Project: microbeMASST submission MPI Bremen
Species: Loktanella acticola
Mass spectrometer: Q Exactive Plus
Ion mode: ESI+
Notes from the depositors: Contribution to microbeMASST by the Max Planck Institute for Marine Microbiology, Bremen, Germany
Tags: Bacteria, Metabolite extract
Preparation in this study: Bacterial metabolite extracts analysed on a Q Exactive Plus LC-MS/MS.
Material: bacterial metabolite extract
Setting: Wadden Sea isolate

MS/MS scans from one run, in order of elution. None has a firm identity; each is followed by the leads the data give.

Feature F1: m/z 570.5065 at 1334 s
57.0704 8 C4H9+
71.0859 12 C5H11+
83.0857 7 C6H11+
89.0599 35
133.0853 18
240.2311 19 C15H30NO+
294.2781 58 C19H36NO+
312.2883 100 C19H38NO2+
534.4844 20
552.4969 65 C34H66NO4+ (loss of H2O)
Call: Likely formula C34H67NO5 ([M+H]+, ion C34H68NO5+).

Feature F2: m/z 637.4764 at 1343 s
81.0701 20 C6H9+
95.0856 18 C7H11+
106.0498 47 C3H8NO3+
109.1010 22 C8H13+
145.0601 100 C5H9N2O3+
235.2047 37 C16H27O+
264.2311 70 C17H30NO+
282.2414 19 C17H32NO2+
292.2258 35 C18H30NO2+
379.2574 28 C21H35N2O4+
Call: Tentatively CCCCCC=CCCCCCCCC(=O)OC(C=CCCCCCC)CCCCCCC(=O)NCC(=O)NC(CO)C(=O)O or a related isomer (C36H64N2O7, [M+H]+).
Chance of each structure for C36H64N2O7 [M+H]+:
CCCCCC=CCCCCCCCC(=O)OC(C=CCCCCCC)CCCCCCC(=O)NCC(=O)NC(CO)C(=O)O, p=0.18
CC(C)CCCCCCCC=CCCC(=O)OC(CC=CCCCCCCCC(C)C)CC(=O)NCC(=O)NC(CO)C(=O)O (in silico), p=0.03
not listed, p=0.79

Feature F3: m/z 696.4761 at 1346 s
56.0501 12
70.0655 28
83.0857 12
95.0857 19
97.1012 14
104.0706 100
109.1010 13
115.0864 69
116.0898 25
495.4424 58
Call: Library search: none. Ranked ion formulas (unconfirmed): C37H66N3O9+, score 0.20. By mass alone: 115.0864 C5H11N2O+, 109.1010 C8H13+, 104.0706 C4H10NO2+, 97.1012 C7H13+, 95.0857 C7H11+, 83.0857 C6H11+, 70.0655 C4H8N+.
